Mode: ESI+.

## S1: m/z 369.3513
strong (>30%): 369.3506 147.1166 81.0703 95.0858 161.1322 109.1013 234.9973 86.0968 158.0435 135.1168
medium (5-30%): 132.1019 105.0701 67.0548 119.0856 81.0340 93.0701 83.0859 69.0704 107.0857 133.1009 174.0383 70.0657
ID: Low-mass fragments fit 161.1322 C12H17+, 147.1166 C11H15+, 135.1168 C10H15+, 133.1009 C10H13+, 119.0856 C9H11+, 109.1013 C8H13+, 107.0857 C8H11+, 105.0701 C8H9+, 95.0858 C7H11+, 93.0701 C7H9+, 86.0968 C5H12N+, 83.0859 C6H11+, 81.0703 C6H9+, 81.0340 C5H5O+, 70.0657 C4H8N+, 69.0704 C5H9+, 67.0548 C5H7+. No confident formula. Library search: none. Retention 0.4 min.

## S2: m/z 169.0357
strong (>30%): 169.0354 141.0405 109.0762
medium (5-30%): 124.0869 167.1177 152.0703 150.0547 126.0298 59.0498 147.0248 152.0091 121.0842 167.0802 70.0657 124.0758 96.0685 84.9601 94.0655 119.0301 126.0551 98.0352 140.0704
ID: [M+H]+ of C5H4N4O3; a weak lead is Uric acid, O=c1[nH]c(=O)c2[nH]c(O)nc2[nH]1 or something close to it. Retention 0.4 min.

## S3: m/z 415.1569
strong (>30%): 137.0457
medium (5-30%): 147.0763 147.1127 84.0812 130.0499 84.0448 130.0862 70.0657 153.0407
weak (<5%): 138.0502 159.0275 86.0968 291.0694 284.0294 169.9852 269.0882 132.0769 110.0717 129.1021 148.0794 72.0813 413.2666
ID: Low-mass fragments fit 147.1127 C6H15N2O2+, 147.0763 C5H11N2O3+, 130.0499 C5H8NO3+, 84.0812 C5H10N+, 84.0448 C4H6NO+, 70.0657 C4H8N+. Formula candidates: C15H23N6O8+ (score 0.28, explains 94%). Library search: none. Retention 0.4 min.

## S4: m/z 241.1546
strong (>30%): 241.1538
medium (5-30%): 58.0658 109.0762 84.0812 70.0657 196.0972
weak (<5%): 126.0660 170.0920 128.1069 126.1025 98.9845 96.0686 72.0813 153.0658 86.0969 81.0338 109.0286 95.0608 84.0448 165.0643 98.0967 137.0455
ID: Ion formula probably C12H21N2O3+. (p = 0.71). Retention 0.4 min.
Possible structures for C12H17NO3 [M+NH4]+ (probability): Ethamivan, CCN(CC)C(=O)c1ccc(O)c(OC)c1 (42%) | something else (58%)
Fragment ions: 241.1538 = C12H21N2O3+ precursor | 196.0972 = C10H14NO3+ (C2H7N lost) | 153.0658 = C7H9N2O2+ (C5H12O lost) | 128.1069 = C7H14NO+ | 109.0762 = C6H9N2+ | 109.0286 = C6H5O2+ | 98.0967 = C6H12N+ | 95.0608 = C5H7N2+ | 86.0969 = C5H12N+ | 84.0812 = C5H10N+ | 84.0448 = C4H6NO+ | 81.0338 = C5H5O+ | 72.0813 = C4H10N+ | 70.0657 = C4H8N+ | 58.0658 = C3H8N+

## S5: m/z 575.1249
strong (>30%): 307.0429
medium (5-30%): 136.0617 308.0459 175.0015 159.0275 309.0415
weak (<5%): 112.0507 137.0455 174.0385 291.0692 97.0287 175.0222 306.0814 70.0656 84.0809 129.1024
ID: No confident formula. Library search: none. Retention 0.4 min.

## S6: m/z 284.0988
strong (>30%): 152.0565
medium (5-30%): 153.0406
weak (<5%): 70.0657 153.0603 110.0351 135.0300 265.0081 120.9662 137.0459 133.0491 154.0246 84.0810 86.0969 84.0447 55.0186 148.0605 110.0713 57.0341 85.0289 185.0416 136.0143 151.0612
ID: [M+H]+ of C10H13N5O5; best candidate, uncertain: Guanosine, Nc1nc2c(ncn2C2OC(CO)C(O)C2O)c(=O)[nH]1. Likely class: Purine nucleosides. (p = 0.65). Retention 0.4 min.
Possible structures for C10H13N5O5 [M+H]+ (probability): Guanosine, Nc1nc2c(ncn2C2OC(CO)C(O)C2O)c(=O)[nH]1 (65%) | something else (35%)
Fragment ions: 153.0406 = C5H5N4O2+ | 152.0565 = C5H6N5O+ | 70.0657 = C4H8N+

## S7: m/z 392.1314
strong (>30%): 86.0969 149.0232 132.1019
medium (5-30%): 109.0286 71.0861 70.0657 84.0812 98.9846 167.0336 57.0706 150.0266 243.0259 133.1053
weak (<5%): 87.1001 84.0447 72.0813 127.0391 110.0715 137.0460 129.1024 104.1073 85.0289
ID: Low-mass fragments fit 86.0969 C5H12N+, 84.0812 C5H10N+, 71.0861 C5H11+, 70.0657 C4H8N+, 57.0706 C4H9+. No confident formula. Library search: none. Retention 0.5 min.

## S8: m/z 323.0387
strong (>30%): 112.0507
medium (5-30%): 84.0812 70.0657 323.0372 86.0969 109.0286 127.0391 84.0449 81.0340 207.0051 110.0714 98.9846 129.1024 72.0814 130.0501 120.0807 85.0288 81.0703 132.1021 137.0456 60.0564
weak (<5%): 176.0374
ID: Low-mass fragments fit 130.0501 C5H8NO3+, 120.0807 C8H10N+, 112.0507 C4H6N3O+, 110.0714 C5H8N3+, 86.0969 C5H12N+, 85.0288 C4H5O2+, 84.0812 C5H10N+, 84.0449 C4H6NO+, 81.0703 C6H9+, 81.0340 C5H5O+, 72.0814 C4H10N+, 70.0657 C4H8N+. Formula candidates: C8H12N4O8P+ (score 0.22, explains 93%). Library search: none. Retention 0.5 min.

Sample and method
Source: Mus musculus
Instrument: Q Exactive Plus
Treatment: infected, carnitine
Time: 17 days after infection
Health: acute Chagas disease
Strain: C3H/HeJ
Method: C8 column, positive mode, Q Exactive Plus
Material: oesophagus
Dataset: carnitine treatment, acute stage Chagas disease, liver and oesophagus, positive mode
